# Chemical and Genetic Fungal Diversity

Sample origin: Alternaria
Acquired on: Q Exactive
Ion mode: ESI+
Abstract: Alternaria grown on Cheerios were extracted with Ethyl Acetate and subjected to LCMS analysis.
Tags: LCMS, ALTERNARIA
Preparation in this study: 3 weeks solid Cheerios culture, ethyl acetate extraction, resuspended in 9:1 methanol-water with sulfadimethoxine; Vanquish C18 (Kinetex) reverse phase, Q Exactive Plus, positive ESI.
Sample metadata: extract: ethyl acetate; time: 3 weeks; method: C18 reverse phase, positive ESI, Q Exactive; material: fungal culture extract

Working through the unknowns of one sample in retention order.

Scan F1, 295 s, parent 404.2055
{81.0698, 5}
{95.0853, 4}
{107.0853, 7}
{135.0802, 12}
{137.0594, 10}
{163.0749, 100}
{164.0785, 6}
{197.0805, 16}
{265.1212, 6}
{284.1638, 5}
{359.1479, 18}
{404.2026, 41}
C22H30NO6+; most likely C22H26O6 as [M+NH4]+. No structure assigned. (p = 0.74).
Peak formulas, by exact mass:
81.0698: C6H9+
95.0853: C7H11+
107.0853: C8H11+
135.0802: C9H11O+
137.0594: C8H9O2+
163.0749: C10H11O2+
197.0805: C10H13O4+
284.1638: C18H22NO2+
359.1479: C20H23O6+ loss of C2H7N
404.2026: C22H30NO6+ (precursor)

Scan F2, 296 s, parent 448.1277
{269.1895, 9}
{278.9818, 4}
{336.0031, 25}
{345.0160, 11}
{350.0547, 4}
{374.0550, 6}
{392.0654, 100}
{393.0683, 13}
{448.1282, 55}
Likely metal adduct ion. (p = 0.50)

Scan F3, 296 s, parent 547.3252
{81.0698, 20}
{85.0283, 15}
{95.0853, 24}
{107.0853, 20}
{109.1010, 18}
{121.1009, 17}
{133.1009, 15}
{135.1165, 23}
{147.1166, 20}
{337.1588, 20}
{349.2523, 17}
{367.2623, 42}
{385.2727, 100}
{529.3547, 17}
C31H47O8+; most likely C31H46O8 as [M+H]+. No structure assigned. (p = 0.83).
Peak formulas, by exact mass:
81.0698: C6H9+
85.0283: C4H5O2+
95.0853: C7H11+
107.0853: C8H11+
109.1010: C8H13+
121.1009: C9H13+
133.1009: C10H13+
135.1165: C10H15+
147.1166: C11H15+
349.2523: C25H33O+
367.2623: C25H35O2+
385.2727: C25H37O3+

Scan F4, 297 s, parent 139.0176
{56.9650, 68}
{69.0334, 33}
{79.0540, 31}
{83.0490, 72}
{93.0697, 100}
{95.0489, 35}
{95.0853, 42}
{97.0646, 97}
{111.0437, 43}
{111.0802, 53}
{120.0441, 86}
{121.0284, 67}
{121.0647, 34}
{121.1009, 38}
Likely calcium adduct ion: CaC4H7N2O+. This scan alone may not settle the call. (p = 0.77)

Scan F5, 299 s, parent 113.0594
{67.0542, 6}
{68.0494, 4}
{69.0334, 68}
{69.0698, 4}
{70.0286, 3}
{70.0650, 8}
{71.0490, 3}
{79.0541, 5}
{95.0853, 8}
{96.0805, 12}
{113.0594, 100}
Low-mass fragments fit 79.0541 C6H7+, 69.0698 C5H9+, 69.0334 C4H5O+, 68.0494 C4H6N+, 67.0542 C5H7+.

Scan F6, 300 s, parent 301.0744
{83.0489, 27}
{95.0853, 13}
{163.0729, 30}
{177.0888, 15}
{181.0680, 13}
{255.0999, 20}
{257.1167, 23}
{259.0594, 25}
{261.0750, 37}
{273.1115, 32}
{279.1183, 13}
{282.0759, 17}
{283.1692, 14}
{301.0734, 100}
Ion formula probably C18H15NaOP+. This ion alone may not settle the call.

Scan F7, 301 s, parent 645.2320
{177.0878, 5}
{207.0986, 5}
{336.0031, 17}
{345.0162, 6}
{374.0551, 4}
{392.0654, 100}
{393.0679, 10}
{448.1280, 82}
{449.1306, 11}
Ion formula probably C33H39O13+. What was isolated is the M+2 isotope of that ion.

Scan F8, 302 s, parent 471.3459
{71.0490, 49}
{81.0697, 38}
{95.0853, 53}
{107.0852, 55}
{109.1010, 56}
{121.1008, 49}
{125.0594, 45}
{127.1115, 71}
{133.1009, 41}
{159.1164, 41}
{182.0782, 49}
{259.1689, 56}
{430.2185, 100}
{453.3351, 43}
C30H47O4+; most likely C30H46O4 as [M+H]+. No structure assigned. (p = 0.79).
Peak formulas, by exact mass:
71.0490: C4H7O+
81.0697: C6H9+
95.0853: C7H11+
107.0852: C8H11+
109.1010: C8H13+
121.1008: C9H13+
125.0594: C7H9O2+
127.1115: C8H15O+
133.1009: C10H13+
159.1164: C12H15+
259.1689: C17H23O2+
453.3351: C30H45O3+ loss of H2O

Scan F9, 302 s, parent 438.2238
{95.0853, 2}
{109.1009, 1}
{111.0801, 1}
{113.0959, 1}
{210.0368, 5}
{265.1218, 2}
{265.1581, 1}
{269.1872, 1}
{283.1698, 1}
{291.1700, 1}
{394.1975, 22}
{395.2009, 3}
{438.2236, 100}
C24H33NNaO5+; most likely C24H33NO5 as [M+Na]+. No structure assigned. (p = 0.79).
Peak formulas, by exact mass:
95.0853: C7H11+
109.1009: C8H13+
111.0801: C7H11O+
113.0959: C7H13O+
210.0368: C7H9NNaO5+
265.1218: C18H17O2+
265.1581: C19H21O+
269.1872: C17H26NaO+
394.1975: C22H29NNaO4+ loss of C2H4O
438.2236: C24H33NNaO5+ (precursor)

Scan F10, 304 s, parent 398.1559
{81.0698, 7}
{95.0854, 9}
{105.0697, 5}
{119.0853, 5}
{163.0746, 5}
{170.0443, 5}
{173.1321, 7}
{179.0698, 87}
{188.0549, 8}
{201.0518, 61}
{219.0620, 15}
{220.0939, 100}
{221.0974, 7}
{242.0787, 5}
Ion formula probably C20H25NNaO6+. This ion alone may not settle the call. (p = 0.88).
Peak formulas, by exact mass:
81.0698: C6H9+
95.0854: C7H11+
105.0697: C8H9+
119.0853: C9H11+
163.0746: C10H11O2+
170.0443: C7H8NO4+
173.1321: C13H17+
179.0698: C10H11O3+
188.0549: C7H10NO5+
201.0518: C10H10NaO3+
219.0620: C10H12NaO4+
220.0939: C10H15NNaO3+
242.0787: C12H13NNaO3+

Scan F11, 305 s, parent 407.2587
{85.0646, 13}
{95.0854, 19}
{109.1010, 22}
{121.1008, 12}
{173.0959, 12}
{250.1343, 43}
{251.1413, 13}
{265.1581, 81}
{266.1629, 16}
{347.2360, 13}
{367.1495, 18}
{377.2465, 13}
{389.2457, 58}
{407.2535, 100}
Low-mass fragments fit 121.1008 C9H13+, 109.1010 C8H13+, 95.0854 C7H11+, 85.0646 C5H9O+.

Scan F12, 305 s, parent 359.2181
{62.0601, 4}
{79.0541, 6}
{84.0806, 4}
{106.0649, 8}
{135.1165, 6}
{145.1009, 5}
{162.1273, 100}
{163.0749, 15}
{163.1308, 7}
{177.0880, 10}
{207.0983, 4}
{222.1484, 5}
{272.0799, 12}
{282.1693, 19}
Low-mass fragments fit 162.1273 C11H16N+, 145.1009 C11H13+, 135.1165 C10H15+, 106.0649 C7H8N+, 79.0541 C6H7+.

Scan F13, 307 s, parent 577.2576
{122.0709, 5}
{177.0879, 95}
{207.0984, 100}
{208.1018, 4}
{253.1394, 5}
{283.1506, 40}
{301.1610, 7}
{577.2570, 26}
No annotation.

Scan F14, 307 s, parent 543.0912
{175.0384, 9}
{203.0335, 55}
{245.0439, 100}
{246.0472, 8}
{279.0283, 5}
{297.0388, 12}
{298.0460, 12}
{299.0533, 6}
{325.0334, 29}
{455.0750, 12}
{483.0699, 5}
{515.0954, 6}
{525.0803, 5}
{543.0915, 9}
C29H19O11+; most likely C29H18O11 as [M+H]+. No structure assigned. (p = 0.89).
Peak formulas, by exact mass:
175.0384: C10H7O3+
203.0335: C11H7O4+
245.0439: C13H9O5+
297.0388: C16H9O6+
298.0460: C16H10O6+•
299.0533: C16H11O6+
325.0334: C17H9O7+
455.0750: C26H15O8+ loss of C3H4O3
483.0699: C27H15O9+ loss of C2H4O2
515.0954: C28H19O10+ loss of CO
525.0803: C29H17O10+ loss of H2O
543.0915: C29H19O11+ (precursor)

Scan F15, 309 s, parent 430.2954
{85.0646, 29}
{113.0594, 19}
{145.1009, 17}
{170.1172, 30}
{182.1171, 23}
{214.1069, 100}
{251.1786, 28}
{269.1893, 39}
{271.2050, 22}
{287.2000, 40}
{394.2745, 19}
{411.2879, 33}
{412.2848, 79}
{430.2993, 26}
Tentatively CCC(C)c1c(O)c(C(=O)C2C3C(C)CC(C)CC3C=CC2C2(C)OC2C)c(O)n1C (C26H39NO4, [M+H]+). (p = 0.53).
Peak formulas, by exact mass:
85.0646: C5H9O+
113.0594: C6H9O2+
145.1009: C11H13+
170.1172: C9H16NO2+
182.1171: C10H16NO2+
214.1069: C10H16NO4+
251.1786: C19H23+
269.1893: C19H25O+
271.2050: C19H27O+
287.2000: C19H27O2+
394.2745: C26H36NO2+ loss of 2 H2O
412.2848: C26H38NO3+ loss of H2O
430.2993: C26H40NO4+ (precursor)
Structure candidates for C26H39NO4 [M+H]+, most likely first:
CCC(C)c1c(O)c(C(=O)C2C3C(C)CC(C)CC3C=CC2C2(C)OC2C)c(O)n1C 0.53
C=C(C(C)O)C1C=CC2CC(C)CC(C)C2C1C(O)=C1C(=O)C(C(C)CC)N(C)C1=O 0.06
CC1=CC2CC(C)CC(C)C2C(C(=O)C2=C(O)C(C(C)C)N(C)C2=O)C1C1(C)OC1C 0.05
CC(C)CC1C(=O)C(=C(O)C2C3C(C)CC(C)CC3C=CC2C2(C)OC2C)C(=O)N1C 0.03
other 0.33

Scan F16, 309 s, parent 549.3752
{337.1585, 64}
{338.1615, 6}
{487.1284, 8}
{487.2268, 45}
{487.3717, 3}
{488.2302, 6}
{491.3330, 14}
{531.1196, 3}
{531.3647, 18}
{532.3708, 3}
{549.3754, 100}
The ion is C30H54NaO7+. This scan alone may not settle the call.

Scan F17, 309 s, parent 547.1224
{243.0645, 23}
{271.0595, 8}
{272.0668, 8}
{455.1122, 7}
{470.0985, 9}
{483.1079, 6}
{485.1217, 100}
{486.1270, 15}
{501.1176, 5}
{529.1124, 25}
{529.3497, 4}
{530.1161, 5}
C29H23O11+; most likely C29H22O11 as [M+H]+. No structure assigned. (p = 0.81).
Peak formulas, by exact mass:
243.0645: C14H11O4+
271.0595: C15H11O5+
455.1122: C27H19O7+ loss of C2H4O4
483.1079: C28H19O8+ loss of CH2O2 + H2O
485.1217: C28H21O8+ loss of CH2O3
501.1176: C28H21O9+ loss of CH2O2
529.1124: C29H21O10+ loss of H2O

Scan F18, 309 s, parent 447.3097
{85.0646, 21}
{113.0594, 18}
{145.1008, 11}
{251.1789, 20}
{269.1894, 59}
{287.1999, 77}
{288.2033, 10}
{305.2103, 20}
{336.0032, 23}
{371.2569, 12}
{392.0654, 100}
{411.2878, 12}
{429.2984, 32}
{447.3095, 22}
C27H43O5+; most likely C27H42O5 as [M+H]+. No structure assigned. (p = 0.74).
Peak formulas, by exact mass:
85.0646: C5H9O+
113.0594: C6H9O2+
145.1008: C11H13+
269.1894: C19H25O+
287.1999: C19H27O2+
305.2103: C19H29O3+
371.2569: C24H35O3+ loss of C3H8O2
411.2878: C27H39O3+ loss of 2 H2O
429.2984: C27H41O4+ loss of H2O
447.3095: C27H43O5+ (precursor)

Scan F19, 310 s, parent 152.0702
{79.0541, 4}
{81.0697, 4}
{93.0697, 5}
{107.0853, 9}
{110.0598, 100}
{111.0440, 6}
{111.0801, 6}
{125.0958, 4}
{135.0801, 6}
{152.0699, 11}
Tentatively Acetaminophen, CC(=O)Nc1ccc(O)cc1 (C8H9NO2, [M+H]+). (p = 0.50).
Peak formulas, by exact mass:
79.0541: C6H7+ loss of C2H3NO2
81.0697: C6H9+ loss of C2HNO2
93.0697: C7H9+ loss of CHNO2
110.0598: C6H8NO+ loss of C2H2O
111.0440: C6H7O2+ loss of C2H3N
152.0699: C8H10NO2+ (precursor)
Structure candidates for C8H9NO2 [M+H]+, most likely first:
Acetaminophen, CC(=O)Nc1ccc(O)cc1 0.50
3-Acetamidophenol, CC(=O)Nc1cccc(O)c1 0.13
N-(6-oxocyclohexa-1,4-dien-1-yl)acetamide, CC(=O)NC1=CCC=CC1=O 0.03
other 0.34

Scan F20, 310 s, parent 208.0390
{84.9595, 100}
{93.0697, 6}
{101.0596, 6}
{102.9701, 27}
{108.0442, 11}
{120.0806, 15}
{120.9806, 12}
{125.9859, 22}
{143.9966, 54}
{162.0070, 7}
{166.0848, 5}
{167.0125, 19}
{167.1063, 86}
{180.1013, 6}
Likely calcium adduct ion: CaC7H10N3O2+. (p = 0.53)

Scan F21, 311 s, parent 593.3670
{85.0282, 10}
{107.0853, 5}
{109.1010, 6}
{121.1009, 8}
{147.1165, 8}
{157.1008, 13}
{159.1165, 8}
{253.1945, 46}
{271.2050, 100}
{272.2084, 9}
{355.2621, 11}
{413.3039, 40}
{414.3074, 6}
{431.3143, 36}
Tentatively CC1C2C(CC3C4CC=C5CC(O)CCC5(C)C4CCC32C)OC12CCC(C)(COC1OC(CO)C(O)C(O)C1O)O2 or a related isomer (C33H52O9, [M+H]+). Likely class: Steroids and steroid derivatives. (p = 0.50).
Peak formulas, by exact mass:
85.0282: C4H5O2+
107.0853: C8H11+
109.1010: C8H13+
121.1009: C9H13+
147.1165: C11H15+
157.1008: C12H13+
159.1165: C12H15+
253.1945: C19H25+
271.2050: C19H27O+
355.2621: C24H35O2+
413.3039: C27H41O3+
431.3143: C27H43O4+

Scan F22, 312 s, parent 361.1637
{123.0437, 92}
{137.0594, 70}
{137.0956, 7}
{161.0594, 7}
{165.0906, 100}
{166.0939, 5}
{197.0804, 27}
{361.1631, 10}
C20H25O6+; most likely C20H24O6 as [M+H]+. No structure assigned. (p = 0.90).
Peak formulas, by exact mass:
123.0437: C7H7O2+
137.0594: C8H9O2+
137.0956: C9H13O+
161.0594: C10H9O2+
165.0906: C10H13O2+
197.0804: C10H13O4+
361.1631: C20H25O6+ (precursor)
Structure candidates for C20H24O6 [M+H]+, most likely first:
CCCc1c(OCCCCc2cccc(O)c2O)ccc(C(=O)O)c1O 0.14
other 0.86

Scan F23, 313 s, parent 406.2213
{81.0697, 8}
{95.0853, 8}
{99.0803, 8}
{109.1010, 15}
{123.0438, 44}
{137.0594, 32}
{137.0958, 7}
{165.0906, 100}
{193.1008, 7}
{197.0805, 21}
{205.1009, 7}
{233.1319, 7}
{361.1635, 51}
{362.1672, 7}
C22H32NO6+; most likely C22H28O6 as [M+NH4]+. No structure assigned. (p = 0.86).
Peak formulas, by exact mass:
81.0697: C6H9+
95.0853: C7H11+
99.0803: C6H11O+
109.1010: C8H13+
123.0438: C7H7O2+
137.0594: C8H9O2+
137.0958: C9H13O+
165.0906: C10H13O2+
193.1008: C15H13+
197.0805: C10H13O4+
205.1009: C16H13+
361.1635: C20H25O6+ loss of C2H7N

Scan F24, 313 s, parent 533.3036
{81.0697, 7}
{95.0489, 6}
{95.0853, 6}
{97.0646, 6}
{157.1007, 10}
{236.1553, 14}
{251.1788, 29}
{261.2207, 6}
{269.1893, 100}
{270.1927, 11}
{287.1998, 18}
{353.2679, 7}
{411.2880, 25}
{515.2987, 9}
Ion formula probably C29H45N2O5S+. (p = 0.82).
Peak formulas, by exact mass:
81.0697: C6H9+
95.0489: C6H7O+
95.0853: C7H11+
97.0646: C6H9O+
157.1007: C12H13+
261.2207: C18H29O+
269.1893: C19H25O+
287.1998: C19H27O2+
353.2679: C21H37O4+

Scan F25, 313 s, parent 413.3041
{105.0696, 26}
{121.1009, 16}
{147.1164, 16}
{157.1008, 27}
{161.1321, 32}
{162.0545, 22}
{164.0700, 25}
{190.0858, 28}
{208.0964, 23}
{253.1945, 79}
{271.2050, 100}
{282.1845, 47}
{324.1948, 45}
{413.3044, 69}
C27H41O3+; most likely C27H40O3 as [M+H]+. No structure assigned. (p = 0.80).
Peak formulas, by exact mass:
105.0696: C8H9+
121.1009: C9H13+
147.1164: C11H15+
157.1008: C12H13+
161.1321: C12H17+
253.1945: C19H25+
271.2050: C19H27O+
413.3044: C27H41O3+ (precursor)
Structure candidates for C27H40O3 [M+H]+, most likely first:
Episceptrumgenin, C=C1CCC2(OC1)OC1CC3C4CC=C5CC(O)CCC5(C)C4CCC3(C)C1C2C 0.16
C=C1CCC2(OC1)OC1CC3C4CC=C5CCCC(O)C5(C)C4CCC3(C)C1C2C 0.11
other 0.73

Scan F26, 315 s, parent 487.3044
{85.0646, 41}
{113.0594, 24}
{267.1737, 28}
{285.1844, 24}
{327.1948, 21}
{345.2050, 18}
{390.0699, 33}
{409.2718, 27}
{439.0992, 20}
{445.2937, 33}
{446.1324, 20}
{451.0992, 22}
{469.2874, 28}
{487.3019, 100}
C29H43O6+; most likely C29H42O6 as [M+H]+. No structure assigned. Likely class: Steroids and steroid derivatives. (p = 0.83).
Peak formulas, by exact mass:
85.0646: C5H9O+
113.0594: C6H9O2+
267.1737: C19H23O+
285.1844: C19H25O2+
327.1948: C21H27O3+
345.2050: C21H29O4+
409.2718: C27H37O3+ loss of C2H6O3
445.2937: C27H41O5+ loss of C2H2O
487.3019: C29H43O6+ (precursor)

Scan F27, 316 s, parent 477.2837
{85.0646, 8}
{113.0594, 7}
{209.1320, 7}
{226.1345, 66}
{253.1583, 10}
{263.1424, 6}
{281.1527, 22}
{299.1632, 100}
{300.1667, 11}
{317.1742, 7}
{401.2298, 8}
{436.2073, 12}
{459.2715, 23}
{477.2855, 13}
C27H41O7+; most likely C27H40O7 as [M+H]+. No structure assigned. (p = 0.82).
Peak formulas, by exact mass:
85.0646: C5H9O+
113.0594: C6H9O2+
209.1320: C16H17+
226.1345: C16H18O+•
253.1583: C18H21O+
299.1632: C19H23O3+
317.1742: C19H25O4+
459.2715: C27H39O6+ loss of H2O
477.2855: C27H41O7+ (precursor)

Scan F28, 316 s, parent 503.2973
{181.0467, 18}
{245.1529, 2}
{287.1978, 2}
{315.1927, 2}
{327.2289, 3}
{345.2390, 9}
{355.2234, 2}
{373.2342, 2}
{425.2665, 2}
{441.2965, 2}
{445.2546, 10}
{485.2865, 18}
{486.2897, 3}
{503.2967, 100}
Ion formula probably C29H43O7+. This scan alone may not settle the call.

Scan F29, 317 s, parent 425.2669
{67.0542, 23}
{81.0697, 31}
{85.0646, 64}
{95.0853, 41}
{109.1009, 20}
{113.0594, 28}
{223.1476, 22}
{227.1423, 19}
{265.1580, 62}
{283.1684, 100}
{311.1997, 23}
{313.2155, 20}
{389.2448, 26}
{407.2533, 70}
Low-mass fragments fit 113.0594 C6H9O2+, 109.1009 C8H13+, 95.0853 C7H11+, 85.0646 C5H9O+, 81.0697 C6H9+, 67.0542 C5H7+.
